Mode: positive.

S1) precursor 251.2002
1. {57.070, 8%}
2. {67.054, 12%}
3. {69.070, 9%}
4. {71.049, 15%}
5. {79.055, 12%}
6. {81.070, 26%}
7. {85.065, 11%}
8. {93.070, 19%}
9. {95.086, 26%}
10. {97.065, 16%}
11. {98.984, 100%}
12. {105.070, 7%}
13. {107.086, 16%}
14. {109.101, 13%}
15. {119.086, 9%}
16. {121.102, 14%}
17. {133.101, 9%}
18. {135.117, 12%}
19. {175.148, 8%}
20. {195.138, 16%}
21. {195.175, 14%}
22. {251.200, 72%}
The ion is C16H27O2+. (p = 1.00).
Peak formulas, by exact mass: 251.200 precursor; 195.175 C13H23O+ (C3H4O lost); 195.138 C12H19O2+ (C4H8 lost); 175.148 C13H19+ (C3H8O2 lost); 135.117 C10H15+; 133.101 C10H13+; 121.102 C9H13+; 119.086 C9H11+; 109.101 C8H13+; 107.086 C8H11+; 105.070 C8H9+; 97.065 C6H9O+; 95.086 C7H11+; 93.070 C7H9+; 85.065 C5H9O+; 81.070 C6H9+; 79.055 C6H7+; 71.049 C4H7O+; 69.070 C5H9+; 67.054 C5H7+; 57.070 C4H9+

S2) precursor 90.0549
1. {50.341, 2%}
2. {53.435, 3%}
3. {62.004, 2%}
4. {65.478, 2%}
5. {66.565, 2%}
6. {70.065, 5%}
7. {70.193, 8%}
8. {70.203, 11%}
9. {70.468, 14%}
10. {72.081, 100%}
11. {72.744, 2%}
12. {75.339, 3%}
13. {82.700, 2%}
The ion is C3H8NO2+. Some main peaks are unassigned, so the spectrum may be mixed.

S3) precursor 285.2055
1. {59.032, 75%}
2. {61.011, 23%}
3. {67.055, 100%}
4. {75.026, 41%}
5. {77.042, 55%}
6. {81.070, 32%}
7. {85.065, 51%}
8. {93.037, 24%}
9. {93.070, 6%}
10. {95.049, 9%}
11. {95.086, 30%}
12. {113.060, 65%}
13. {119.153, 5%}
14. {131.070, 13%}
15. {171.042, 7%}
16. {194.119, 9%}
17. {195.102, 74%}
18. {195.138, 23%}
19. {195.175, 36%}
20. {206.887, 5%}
Best ion formula, uncertain: C16H29O4+. (p = 0.74).
Peak formulas, by exact mass: 195.175 C13H23O+ (C3H6O3 lost); 195.138 C12H19O2+ (C4H10O2 lost); 131.070 C6H11O3+; 113.060 C6H9O2+; 95.086 C7H11+; 95.049 C6H7O+; 93.070 C7H9+; 85.065 C5H9O+; 81.070 C6H9+; 67.055 C5H7+

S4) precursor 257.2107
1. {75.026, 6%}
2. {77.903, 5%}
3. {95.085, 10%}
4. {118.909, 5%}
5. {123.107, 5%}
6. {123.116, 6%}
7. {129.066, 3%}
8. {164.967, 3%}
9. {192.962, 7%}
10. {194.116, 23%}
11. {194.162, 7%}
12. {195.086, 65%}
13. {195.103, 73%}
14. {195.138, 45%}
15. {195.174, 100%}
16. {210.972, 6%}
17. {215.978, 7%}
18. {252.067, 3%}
Small ions: 123.116 C9H15+, 95.085 C7H11+. No formula scored well. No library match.

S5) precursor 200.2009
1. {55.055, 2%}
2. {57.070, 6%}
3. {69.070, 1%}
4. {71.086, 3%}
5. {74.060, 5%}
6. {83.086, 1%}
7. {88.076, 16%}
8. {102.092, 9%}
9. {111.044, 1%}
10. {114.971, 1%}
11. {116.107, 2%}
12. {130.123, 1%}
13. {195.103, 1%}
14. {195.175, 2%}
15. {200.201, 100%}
Likely Dodecanamide, CCCCCCCCCCCC(N)=O or a close isomer (C12H25NO, [M+H]+). (p = 0.76).
Candidates for C12H25NO [M+H]+, with the chance of each: 76% Dodecanamide, CCCCCCCCCCCC(N)=O; 24% something else
Peak formulas, by exact mass: 200.201 precursor; 116.107 C6H14NO+ (C6H12 lost); 102.092 C5H12NO+ (C7H14 lost); 88.076 C4H10NO+; 74.060 C3H8NO+; 71.086 C5H11+; 57.070 C4H9+; 55.055 C4H7+

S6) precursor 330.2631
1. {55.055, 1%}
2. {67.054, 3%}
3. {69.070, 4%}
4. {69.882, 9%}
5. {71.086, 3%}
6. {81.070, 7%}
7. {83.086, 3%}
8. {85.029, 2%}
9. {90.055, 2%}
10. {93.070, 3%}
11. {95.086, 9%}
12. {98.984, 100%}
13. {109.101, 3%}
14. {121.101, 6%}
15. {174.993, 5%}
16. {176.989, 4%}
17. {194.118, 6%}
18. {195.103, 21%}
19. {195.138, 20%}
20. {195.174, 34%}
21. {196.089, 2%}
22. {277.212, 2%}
C18H36NO4+; most likely C18H32O4 as [M+NH4]+. No structure assigned. Some main peaks are unassigned, so the spectrum may be mixed.

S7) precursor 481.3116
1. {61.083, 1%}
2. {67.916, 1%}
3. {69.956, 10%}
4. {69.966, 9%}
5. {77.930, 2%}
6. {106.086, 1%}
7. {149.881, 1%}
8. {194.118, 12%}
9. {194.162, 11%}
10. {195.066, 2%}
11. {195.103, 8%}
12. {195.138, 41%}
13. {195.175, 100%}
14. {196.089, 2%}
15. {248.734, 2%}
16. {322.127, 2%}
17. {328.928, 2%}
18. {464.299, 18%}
Formula candidates: C22H45N2O9+ 0.16. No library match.

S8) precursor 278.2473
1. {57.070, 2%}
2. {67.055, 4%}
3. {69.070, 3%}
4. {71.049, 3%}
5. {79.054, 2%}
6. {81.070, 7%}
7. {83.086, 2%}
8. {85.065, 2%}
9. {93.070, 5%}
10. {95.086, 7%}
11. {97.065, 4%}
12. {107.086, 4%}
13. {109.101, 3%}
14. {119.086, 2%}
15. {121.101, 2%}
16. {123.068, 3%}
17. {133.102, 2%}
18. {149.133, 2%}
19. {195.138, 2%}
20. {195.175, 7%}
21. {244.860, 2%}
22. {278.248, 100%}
Best ion formula, uncertain: C18H32NO+. (p = 0.80).
Peak formulas, by exact mass: 278.248 precursor; 195.175 C13H23O+ (C5H9N lost); 149.133 C11H17+; 133.102 C10H13+; 123.068 C7H9NO+•; 121.101 C9H13+; 119.086 C9H11+; 109.101 C8H13+; 107.086 C8H11+; 97.065 C6H9O+; 95.086 C7H11+; 93.070 C7H9+; 85.065 C5H9O+; 83.086 C6H11+; 81.070 C6H9+; 79.054 C6H7+; 71.049 C4H7O+; 69.070 C5H9+; 67.055 C5H7+; 57.070 C4H9+

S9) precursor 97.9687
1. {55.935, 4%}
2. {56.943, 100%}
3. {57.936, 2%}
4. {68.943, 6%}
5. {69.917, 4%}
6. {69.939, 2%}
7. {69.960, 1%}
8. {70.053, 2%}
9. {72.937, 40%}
Reads as inorganic or metal-containing ion. (p = 0.80).

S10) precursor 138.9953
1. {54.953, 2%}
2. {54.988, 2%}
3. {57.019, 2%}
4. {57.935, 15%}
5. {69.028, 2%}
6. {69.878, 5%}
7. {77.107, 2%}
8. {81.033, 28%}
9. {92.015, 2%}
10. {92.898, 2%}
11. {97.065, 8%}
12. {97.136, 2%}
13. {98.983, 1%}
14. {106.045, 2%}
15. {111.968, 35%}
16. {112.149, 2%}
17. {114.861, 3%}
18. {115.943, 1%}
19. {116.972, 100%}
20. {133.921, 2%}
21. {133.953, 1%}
Reads as inorganic or metal-containing ion. (p = 0.80).

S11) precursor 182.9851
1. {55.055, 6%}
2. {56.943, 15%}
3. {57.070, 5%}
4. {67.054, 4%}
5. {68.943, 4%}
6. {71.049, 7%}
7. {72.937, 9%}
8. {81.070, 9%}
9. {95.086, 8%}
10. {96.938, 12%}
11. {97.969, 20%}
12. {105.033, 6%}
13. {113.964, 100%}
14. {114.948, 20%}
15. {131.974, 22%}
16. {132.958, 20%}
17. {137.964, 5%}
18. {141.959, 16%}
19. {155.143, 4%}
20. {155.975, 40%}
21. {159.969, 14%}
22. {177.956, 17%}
Reads as inorganic or metal-containing ion. (p = 0.80).

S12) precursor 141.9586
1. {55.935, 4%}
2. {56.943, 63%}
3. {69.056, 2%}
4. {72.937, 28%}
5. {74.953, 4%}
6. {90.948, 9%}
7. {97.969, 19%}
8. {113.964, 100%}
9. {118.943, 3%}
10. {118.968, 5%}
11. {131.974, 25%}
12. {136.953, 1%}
Reads as inorganic or metal-containing ion. (p = 0.80).

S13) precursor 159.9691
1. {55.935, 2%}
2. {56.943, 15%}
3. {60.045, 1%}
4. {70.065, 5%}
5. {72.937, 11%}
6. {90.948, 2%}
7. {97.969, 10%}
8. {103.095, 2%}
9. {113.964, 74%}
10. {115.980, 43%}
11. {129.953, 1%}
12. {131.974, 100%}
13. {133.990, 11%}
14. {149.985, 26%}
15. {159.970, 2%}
Reads as inorganic or metal-containing ion. (p = 0.80).

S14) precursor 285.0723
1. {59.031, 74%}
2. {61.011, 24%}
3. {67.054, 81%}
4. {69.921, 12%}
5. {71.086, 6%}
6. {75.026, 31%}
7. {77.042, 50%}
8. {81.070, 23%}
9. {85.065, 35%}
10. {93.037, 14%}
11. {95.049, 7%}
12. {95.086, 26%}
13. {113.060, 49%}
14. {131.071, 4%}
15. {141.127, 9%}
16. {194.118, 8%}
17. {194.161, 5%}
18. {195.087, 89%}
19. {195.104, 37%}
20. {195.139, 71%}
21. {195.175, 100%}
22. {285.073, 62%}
Small ions: 113.060 C6H9O2+, 95.086 C7H11+, 95.049 C6H7O+, 85.065 C5H9O+, 81.070 C6H9+, 71.086 C5H11+, 67.054 C5H7+. No formula scored well. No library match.

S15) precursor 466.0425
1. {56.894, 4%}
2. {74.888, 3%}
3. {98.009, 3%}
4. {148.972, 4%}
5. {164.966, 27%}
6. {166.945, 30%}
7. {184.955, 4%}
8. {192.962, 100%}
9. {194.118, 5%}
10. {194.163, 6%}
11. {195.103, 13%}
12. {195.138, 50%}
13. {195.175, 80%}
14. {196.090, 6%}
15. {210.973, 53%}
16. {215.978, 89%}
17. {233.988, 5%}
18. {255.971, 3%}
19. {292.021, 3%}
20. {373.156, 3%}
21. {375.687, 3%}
Reads as inorganic or metal-containing ion. (p = 0.80).
